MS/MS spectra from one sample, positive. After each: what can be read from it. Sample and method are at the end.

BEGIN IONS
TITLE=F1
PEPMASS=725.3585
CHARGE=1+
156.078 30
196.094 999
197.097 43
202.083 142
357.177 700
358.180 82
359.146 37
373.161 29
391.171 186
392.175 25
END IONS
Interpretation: Ion formula probably C33H57O17+. Another ion of the same compound would help confirm this. RT = 267 s

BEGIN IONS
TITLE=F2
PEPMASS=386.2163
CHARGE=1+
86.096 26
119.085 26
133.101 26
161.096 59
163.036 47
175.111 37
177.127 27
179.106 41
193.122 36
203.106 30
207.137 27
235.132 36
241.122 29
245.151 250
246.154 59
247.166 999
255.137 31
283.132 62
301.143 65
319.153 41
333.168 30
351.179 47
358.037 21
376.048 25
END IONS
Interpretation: Ion formula C19H32NO7+; adduct and structure open. This scan alone may not settle the call. Much of the strong signal is not assigned to this ion. RT = 269 s

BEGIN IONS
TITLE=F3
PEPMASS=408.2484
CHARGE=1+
74.096 109 C4H12N+
81.070 29
95.049 31
95.085 25
105.070 20
107.085 27
109.101 68 C8H13+
119.085 32
121.101 22
123.044 26
133.101 24
145.101 28
147.116 29
156.102 30
178.122 20
187.148 20
189.163 35
206.117 54 C12H16NO2+
220.169 67 C14H22NO+
265.190 999 C15H25N2O2+
266.194 101
275.037 48
293.185 255 C16H25N2O3+
294.189 30
303.031 26
311.199 26
321.180 47 C17H25N2O4+ (loss of C4H9NO)
329.210 52
367.186 42
389.192 53
390.202 22
408.250 60 C21H34N3O5+ (precursor)
END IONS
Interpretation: Ion formula probably C21H34N3O5+. The call may need more than this one scan. RT = 268 s

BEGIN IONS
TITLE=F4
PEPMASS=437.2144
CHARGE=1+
74.097 28 C4H12N+
109.101 9 C8H13+
125.021 11 C4H6NaO3+
211.084 16 C11H12N2NaO+
317.171 68 C17H26NaO4+
318.175 6
373.197 7
379.212 5
380.158 12 C19H23N3NaO4+ (loss of C3H7N)
401.193 172
402.196 23
404.211 29
405.221 7
409.220 19 C21H30N4NaO3+ (loss of CO)
418.183 6
419.063 6
419.203 110
420.206 17
437.214 999 C22H30N4NaO4+ (precursor)
END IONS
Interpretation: Likely Tentoxin, CC(C)CC1NC(=O)C(C)N(C)C(=O)CNC(=O)C(=Cc2ccccc2)N(C)C1=O or a close isomer (C22H30N4O4, [M+Na]+). This scan alone may not settle the call. RT = 270 s.
Possible structures for C22H30N4O4 [M+Na]+ (probability): Tentoxin, CC(C)CC1NC(=O)C(C)N(C)C(=O)CNC(=O)C(=Cc2ccccc2)N(C)C1=O (75%); something else (25%)

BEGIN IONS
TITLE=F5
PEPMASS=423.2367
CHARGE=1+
59.061 180
67.054 173 C5H7+
81.070 329 C6H9+
85.065 164 C5H9O+
93.070 198 C7H9+
95.049 151 C6H7O+
95.085 295 C7H11+
99.080 153 C6H11O+
103.061 222
107.085 266 C8H11+
109.101 398 C8H13+
119.085 218 C9H11+
121.101 255
123.044 239 C7H7O2+
125.096 195 C8H13O+
129.091 234 C7H13O2+
133.101 190 C10H13+
145.101 285 C11H13+
147.116 170 C11H15+
154.049 192
159.116 249 C12H15+
177.088 265
179.143 346 C12H19O+
180.146 221
187.148 276 C14H19+
207.099 213
208.101 171
210.112 268
277.216 179 C18H29O2+
309.184 229 C21H25O2+
327.195 307 C21H27O3+ (loss of C2H8O4)
332.067 279
345.205 206 C21H29O4+ (loss of C2H6O3)
404.212 207
405.231 256
423.235 999 C23H35O7+ (precursor)
END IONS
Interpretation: Ion formula probably C23H35O7+. Another ion of the same compound would help confirm this. RT = 271 s

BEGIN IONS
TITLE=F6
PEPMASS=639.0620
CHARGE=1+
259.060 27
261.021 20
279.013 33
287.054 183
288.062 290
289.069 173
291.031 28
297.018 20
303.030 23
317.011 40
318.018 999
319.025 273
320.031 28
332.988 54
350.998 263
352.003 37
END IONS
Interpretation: Formula candidates: C24H24NaO17S+ 0.24. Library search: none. RT = 270 s

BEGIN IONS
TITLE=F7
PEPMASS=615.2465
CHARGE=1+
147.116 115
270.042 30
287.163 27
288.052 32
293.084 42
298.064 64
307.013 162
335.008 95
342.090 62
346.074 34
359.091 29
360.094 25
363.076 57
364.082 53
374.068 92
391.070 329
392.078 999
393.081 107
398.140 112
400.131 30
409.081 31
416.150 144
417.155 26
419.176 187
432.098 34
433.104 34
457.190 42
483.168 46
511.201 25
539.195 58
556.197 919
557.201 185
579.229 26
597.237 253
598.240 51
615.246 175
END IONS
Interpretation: Mass differences fit H2O to 597.237. Formula candidates: C30H36FN4O9+ 0.57; C38H35N2O6+ 0.29; C30H39N4O8S+ 0.14. If right, neutral C30H35FN4O9, [M+H]+. Under C30H36FN4O9+: peaks explained: 556.197 C29H31FNO9+, 416.150 C22H23FNO6+, 398.140 C22H21FNO5+, 392.078 C18H15FNO8+, 374.068 C18H13FNO7+, 364.082 C17H15FNO7+, 363.076 C20H12FN2O4+, 147.116 C11H15+. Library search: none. RT = 271 s

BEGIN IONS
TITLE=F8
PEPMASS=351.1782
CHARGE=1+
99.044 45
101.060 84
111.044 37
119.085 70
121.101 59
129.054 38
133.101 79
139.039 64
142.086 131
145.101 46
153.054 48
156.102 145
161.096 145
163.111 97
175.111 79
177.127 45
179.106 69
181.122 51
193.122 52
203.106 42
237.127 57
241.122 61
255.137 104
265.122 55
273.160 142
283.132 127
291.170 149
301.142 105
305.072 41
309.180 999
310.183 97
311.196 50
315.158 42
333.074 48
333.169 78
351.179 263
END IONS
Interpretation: Ion formula probably C19H27O6+. This scan alone may not settle the call. Much of the strong signal is not assigned to this ion. RT = 269 s

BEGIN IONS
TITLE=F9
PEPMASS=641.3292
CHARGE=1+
86.096 50
107.085 47 C8H11+
123.044 59 C7H7O2+
125.096 55 C8H13O+
163.111 93 C11H15O+
181.122 96 C11H17O2+
203.104 55
231.065 65 C13H11O4+
243.063 85
247.042 50
257.153 65 C17H21O2+
259.059 48 C14H11O5+
267.137 106 C18H19O2+
269.044 72 C15H9O5+
273.076 66 C15H13O5+
285.149 134
287.055 69 C15H11O6+
289.070 59 C15H13O6+
303.049 60 C15H11O7+
303.158 213 C18H23O4+
305.065 55 C15H13O7+
318.018 63
319.024 75
321.169 999 C18H25O5+
322.171 110
343.150 350
383.256 43 C25H35O3+
406.092 56
427.059 57
433.070 43
443.230 72
445.068 110
517.095 68
589.079 82
607.084 104
641.328 73 C36H49O10+ (precursor)
END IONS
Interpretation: Ion formula probably C36H49O10+. This scan alone may not settle the call. RT = 273 s

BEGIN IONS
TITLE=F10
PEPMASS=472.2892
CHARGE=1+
57.070 26
67.054 26
81.070 163 C6H9+
84.081 119 C5H10N+
95.085 44 C7H11+
97.065 27
99.044 53 C5H7O2+
101.023 199 C4H5O3+
102.091 132 C5H12NO+
109.101 35
111.080 24
115.039 97 C5H7O3+
121.101 21
123.116 465 C9H15+
124.120 25
145.049 70 C6H9O4+
159.065 215 C7H11O4+
176.091 43 C7H14NO4+
201.111 111 C10H17O4+
216.122 999 C10H18NO4+
217.126 61
218.138 36
242.138 37
243.064 22
258.169 831 C13H24NO4+
259.173 74
284.185 40 C15H26NO4+
472.289 590 C24H42NO8+ (precursor)
END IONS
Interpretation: Ion formula probably C24H42NO8+. This scan alone may not settle the call. RT = 272 s

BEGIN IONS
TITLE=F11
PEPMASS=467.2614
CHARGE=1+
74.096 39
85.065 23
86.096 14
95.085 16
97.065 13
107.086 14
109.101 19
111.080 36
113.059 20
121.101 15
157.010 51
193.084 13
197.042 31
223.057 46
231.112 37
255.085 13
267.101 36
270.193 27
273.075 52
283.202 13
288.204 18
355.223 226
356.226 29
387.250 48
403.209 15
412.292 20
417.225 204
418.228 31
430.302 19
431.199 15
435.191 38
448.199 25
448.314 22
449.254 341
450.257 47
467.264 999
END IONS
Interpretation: By mass alone: 113.059 C6H9O2+, 111.080 C7H11O+, 109.101 C8H13+, 85.065 C5H9O+, 74.096 C4H12N+. No confident formula. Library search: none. RT = 268 s

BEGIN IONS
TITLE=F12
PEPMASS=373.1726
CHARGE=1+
81.070 27
85.028 35
95.049 25
95.085 23
107.085 25
119.085 22
123.044 26
127.075 20
145.101 26
164.068 238 C7H11NNaO2+
173.132 26
178.083 271 C8H13NNaO2+
201.127 28
219.137 24
313.150 79
319.114 21
331.162 999 C16H24N2NaO4+ (loss of C2H2O)
332.165 91
333.075 26
337.125 97
337.176 28
355.192 67
373.171 917 C18H26N2NaO5+ (precursor)
END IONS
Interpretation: Ion formula probably C18H26N2NaO5+. RT = 267 s.
Possible structures for C18H26N2O5 [M+Na]+ (probability): COC(=O)C(Cc1ccc(O)cc1)NC(=O)C(CC(C)C)NC(C)=O (6%); COc1ccc(N(CCC(=O)NCC2CCCO2)C(C)=O)c(OC)c1 (5%); COc1ccc(N(CCNC(=O)C2CCOCC2)C(C)=O)c(OC)c1 (4%); something else (85%)

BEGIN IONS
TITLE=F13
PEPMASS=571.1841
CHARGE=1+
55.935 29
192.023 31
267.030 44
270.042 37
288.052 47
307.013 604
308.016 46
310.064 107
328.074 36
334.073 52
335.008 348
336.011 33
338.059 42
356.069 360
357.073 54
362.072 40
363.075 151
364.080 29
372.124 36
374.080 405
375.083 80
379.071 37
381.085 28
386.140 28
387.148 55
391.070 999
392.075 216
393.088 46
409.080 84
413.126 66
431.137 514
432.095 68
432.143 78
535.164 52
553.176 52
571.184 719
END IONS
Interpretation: Formula candidates: C27H31N4O8S+ 0.36. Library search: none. RT = 272 s

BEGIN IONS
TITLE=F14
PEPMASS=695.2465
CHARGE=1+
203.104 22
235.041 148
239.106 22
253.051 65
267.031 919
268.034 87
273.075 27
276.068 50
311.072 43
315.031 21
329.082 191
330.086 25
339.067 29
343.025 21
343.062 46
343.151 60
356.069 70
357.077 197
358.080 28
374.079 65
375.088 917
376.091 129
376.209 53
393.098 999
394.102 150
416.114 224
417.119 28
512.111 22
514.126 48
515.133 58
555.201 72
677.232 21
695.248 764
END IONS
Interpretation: Formula candidates: C39H36N4NaO7+ 0.10. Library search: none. RT = 273 s

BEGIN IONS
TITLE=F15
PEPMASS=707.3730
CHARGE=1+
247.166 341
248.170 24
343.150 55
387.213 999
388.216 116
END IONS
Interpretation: Formula candidates: C39H56NaO10+ 0.10. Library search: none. RT = 272 s

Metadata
Organism or sample type: Alternaria
Acquired on: Q Exactive
Study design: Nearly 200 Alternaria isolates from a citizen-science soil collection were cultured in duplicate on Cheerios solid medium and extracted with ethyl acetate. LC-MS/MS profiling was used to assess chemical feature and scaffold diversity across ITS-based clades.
Extract: ethyl acetate
Material: fungal culture extract
Method: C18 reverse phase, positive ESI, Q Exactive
Time: 3 weeks
Data set: Chemical and Genetic Fungal Diversity
MassIVE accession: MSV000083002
